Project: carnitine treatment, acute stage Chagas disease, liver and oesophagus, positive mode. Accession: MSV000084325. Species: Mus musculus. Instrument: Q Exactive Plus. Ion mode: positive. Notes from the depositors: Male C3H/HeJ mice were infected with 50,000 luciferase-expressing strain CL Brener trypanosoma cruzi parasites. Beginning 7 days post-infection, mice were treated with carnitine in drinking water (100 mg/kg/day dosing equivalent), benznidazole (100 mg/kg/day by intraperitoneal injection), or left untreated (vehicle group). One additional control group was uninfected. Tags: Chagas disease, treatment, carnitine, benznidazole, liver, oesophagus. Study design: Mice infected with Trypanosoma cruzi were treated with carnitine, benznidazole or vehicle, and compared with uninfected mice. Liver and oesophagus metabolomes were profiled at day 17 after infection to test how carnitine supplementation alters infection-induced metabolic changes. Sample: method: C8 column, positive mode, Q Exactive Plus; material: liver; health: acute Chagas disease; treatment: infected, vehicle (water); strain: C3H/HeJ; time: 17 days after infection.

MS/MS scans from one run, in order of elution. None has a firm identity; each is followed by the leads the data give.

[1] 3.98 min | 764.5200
55.0549,13 = C4H7+ | 57.0705,28 = C4H9+ | 67.0548,35 = C5H7+ | 69.0704,14 = C5H9+ | 71.0861,17 = C5H11+ | 79.0546,29 = C6H7+ | 81.0703,27 = C6H9+ | 91.0546,47 = C7H7+ | 93.0702,21 = C7H9+ | 95.0858,29 = C7H11+ | 105.0700,19 = C8H9+ | 117.0700,13 = C9H9+ | 119.0856,14 = C9H11+ | 131.0855,14 = C10H11+ | 184.0732,17 = C5H15NO4P+ | 623.5018,100 | 624.5049,40 | 625.5146,26
Annotation: The ion is C43H75NO8P+. Class: Glycerophospholipids.

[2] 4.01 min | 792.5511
57.0705,29 = C4H9+ | 67.0548,40 = C5H7+ | 69.0704,13 = C5H9+ | 71.0861,20 = C5H11+ | 79.0547,32 = C6H7+ | 81.0703,30 = C6H9+ | 86.0968,19 = C5H12N+ | 91.0545,45 = C7H7+ | 93.0702,22 = C7H9+ | 95.0858,26 = C7H11+ | 105.0700,21 = C8H9+ | 117.0699,16 = C9H9+ | 124.9998,12 = C2H6O4P+ | 131.0853,13 = C10H11+ | 184.0731,57 = C5H15NO4P+ | 650.5205,14 | 651.5324,100 | 652.5363,41
Annotation: The ion is C45H79NO8P+. Class: Glycerophospholipids.

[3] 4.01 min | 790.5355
55.0549,19 = C4H7+ | 57.0705,23 = C4H9+ | 67.0548,49 = C5H7+ | 69.0704,20 = C5H9+ | 79.0546,37 = C6H7+ | 81.0703,36 = C6H9+ | 86.0968,33 = C5H12N+ | 91.0545,51 = C7H7+ | 93.0702,28 = C7H9+ | 95.0858,31 = C7H11+ | 105.0700,23 = C8H9+ | 117.0699,17 = C9H9+ | 124.9997,22 = C2H6O4P+ | 131.0854,16 = C10H11+ | 184.0731,100 = C5H15NO4P+ | 649.5171,42 | 650.5198,19 | 651.5325,80 = C43H71O4+
Annotation: Best ion formula, uncertain: C45H77NO8P+.

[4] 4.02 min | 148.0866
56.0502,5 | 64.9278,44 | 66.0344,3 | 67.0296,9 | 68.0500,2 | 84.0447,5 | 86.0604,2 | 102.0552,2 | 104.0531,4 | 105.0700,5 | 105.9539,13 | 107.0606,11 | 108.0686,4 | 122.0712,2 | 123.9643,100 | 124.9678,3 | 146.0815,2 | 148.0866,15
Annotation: Best ion formula, uncertain: C8H10N3+. Some main peaks are unassigned, so the spectrum may be mixed.

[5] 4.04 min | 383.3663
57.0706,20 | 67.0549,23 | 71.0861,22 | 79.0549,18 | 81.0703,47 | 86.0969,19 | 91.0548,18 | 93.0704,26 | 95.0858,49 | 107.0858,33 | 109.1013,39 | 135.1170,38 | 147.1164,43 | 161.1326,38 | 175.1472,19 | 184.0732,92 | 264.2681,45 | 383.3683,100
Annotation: Low-mass fragments fit 161.1326 C12H17+, 147.1164 C11H15+, 135.1170 C10H15+, 109.1013 C8H13+, 107.0858 C8H11+, 95.0858 C7H11+, 93.0704 C7H9+, 91.0548 C7H7+, 86.0969 C5H12N+, 81.0703 C6H9+, 79.0549 C6H7+, 71.0861 C5H11+, 67.0549 C5H7+, 57.0706 C4H9+. Often a marker: 91.0548 (benzyl or tropylium); isomers are possible. No confident formula. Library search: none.

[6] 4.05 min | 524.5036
57.0705,5 = C4H9+ | 67.0548,4 | 69.0702,4 | 81.0700,5 = C6H9+ | 82.0656,20 = C5H8N+ | 93.0699,3 | 95.0863,3 | 104.1072,6 = C5H14NO+ | 125.0000,3 | 184.0726,6 | 250.2524,100 = C17H32N+ | 251.2551,16 | 264.2676,5 = C18H34N+ | 268.2628,11 = C17H34NO+ | 341.3043,6 = C21H41O3+ | 385.2721,3 | 506.4870,4 | 507.4991,4
Annotation: C33H66NO3+; most likely C33H65NO3 as [M+H]+. No structure assigned.

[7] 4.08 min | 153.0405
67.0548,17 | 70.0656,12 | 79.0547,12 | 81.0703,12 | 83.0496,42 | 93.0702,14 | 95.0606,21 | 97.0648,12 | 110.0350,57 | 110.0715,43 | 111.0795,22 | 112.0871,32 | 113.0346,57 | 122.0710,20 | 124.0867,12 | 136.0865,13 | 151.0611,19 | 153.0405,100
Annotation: Best ion formula, uncertain: C5H5N4O2+. This scan alone may not settle the call.

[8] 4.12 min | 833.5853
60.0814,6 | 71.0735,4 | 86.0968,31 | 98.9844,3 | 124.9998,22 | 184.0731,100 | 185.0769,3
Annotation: Likely the lipid PC 40:7 (C48H82NO8P, [M+H]+). What was isolated is the M+1 isotope of that ion.

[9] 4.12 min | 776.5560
60.0815,7 = C3H10N+ | 67.0548,19 = C5H7+ | 69.0704,7 = C5H9+ | 79.0547,16 = C6H7+ | 81.0703,14 = C6H9+ | 86.0968,33 = C5H12N+ | 91.0546,20 = C7H7+ | 93.0702,12 = C7H9+ | 95.0858,10 = C7H11+ | 105.0700,9 = C8H9+ | 124.9998,23 = C2H6O4P+ | 184.0731,100 = C5H15NO4P+ | 185.0766,18 | 186.0775,9 | 385.2730,27 | 386.2772,9 | 387.2880,8 = C25H39O3+ | 637.5168,9
Annotation: Best ion formula, uncertain: C45H79NO7P+. Class: Glycerophospholipids.

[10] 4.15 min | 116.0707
55.0549,6 = C4H7+ (CH3NO2 lost) | 70.0657,100 = C4H8N+ (CH2O2 lost) | 71.0690,5 | 72.0813,55 = C4H10N+ (CO2 lost) | 114.0662,6 | 114.0914,6 | 116.0706,24 = precursor
Annotation: Tentatively Proline, O=C(O)C1CCCN1 (C5H9NO2, [M+H]+). Class: Carboxylic acids and derivatives.
Possible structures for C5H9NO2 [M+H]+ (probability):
  Proline, O=C(O)C1CCCN1 0.68
  2-imino-3-methylbutanoic acid, CC(C)C(=N)C(=O)O 0.04
  2-(prop-1-enylamino)acetic acid, CC=CNCC(=O)O 0.03
  none of these 0.25

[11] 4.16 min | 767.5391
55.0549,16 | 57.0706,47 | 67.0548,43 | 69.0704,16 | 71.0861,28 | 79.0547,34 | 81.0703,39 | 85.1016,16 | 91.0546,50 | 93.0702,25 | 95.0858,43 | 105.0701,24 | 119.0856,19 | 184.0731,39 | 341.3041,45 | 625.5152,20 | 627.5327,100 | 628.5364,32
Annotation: The ion is C43H77NO8P+. Class: Glycerophospholipids. What was isolated is the M+1 isotope of that ion.

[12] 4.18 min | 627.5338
55.0549,26 = C4H7+ | 57.0705,69 = C4H9+ | 67.0548,70 = C5H7+ | 69.0704,27 = C5H9+ | 71.0861,46 = C5H11+ | 79.0547,46 = C6H7+ | 81.0703,59 = C6H9+ | 85.1015,25 = C6H13+ | 91.0545,85 = C7H7+ | 93.0702,36 = C7H9+ | 95.0858,58 = C7H11+ | 105.0701,42 = C8H9+ | 109.1013,23 = C8H13+ | 119.0855,32 = C9H11+ | 133.1011,19 = C10H13+ | 341.3041,100 = C21H41O3+ | 342.3075,21 | 627.5331,62 = precursor
Annotation: Best ion formula, uncertain: C41H71O4+.

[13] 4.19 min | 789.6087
60.0814,7 = C3H10N+ | 71.0735,4 | 86.0968,33 = C5H12N+ | 87.1000,6 | 98.9844,4 = H4O4P+ | 104.1072,2 | 124.9998,25 = C2H6O4P+ | 184.0732,100 = C5H15NO4P+ | 185.0768,20 | 186.0776,8 | 649.5175,4
Annotation: Best ion formula, uncertain: C43H86N2O8P+. Another ion of the same compound would help confirm this.

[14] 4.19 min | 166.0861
83.0244,6 | 83.0606,5 | 103.0543,7 = C8H7+ (CH5NO2 lost) | 107.0494,2 | 107.0605,3 | 120.0808,100 = C8H10N+ phenylalanine immonium | 121.0842,8 | 122.0713,3 | 123.0790,2 | 124.0505,3 | 124.0870,22 | 125.0822,14 | 127.0390,2 | 131.0492,3 | 166.0855,4 = precursor
Annotation: Likely Phenylalanine, NC(Cc1ccccc1)C(=O)O (C9H11NO2, [M+H]+). Class: Carboxylic acids and derivatives.
Possible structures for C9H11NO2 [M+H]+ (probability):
  Phenylalanine, NC(Cc1ccccc1)C(=O)O 0.89
  none of these 0.11

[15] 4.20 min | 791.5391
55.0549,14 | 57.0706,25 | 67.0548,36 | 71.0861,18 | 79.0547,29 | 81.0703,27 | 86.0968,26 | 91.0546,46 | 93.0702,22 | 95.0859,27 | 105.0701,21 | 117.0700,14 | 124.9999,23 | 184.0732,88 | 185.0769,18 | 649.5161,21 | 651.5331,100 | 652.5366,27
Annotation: Best ion formula, uncertain: C45H77NO8P+. Class: Glycerophospholipids. What was isolated is the M+1 isotope of that ion.
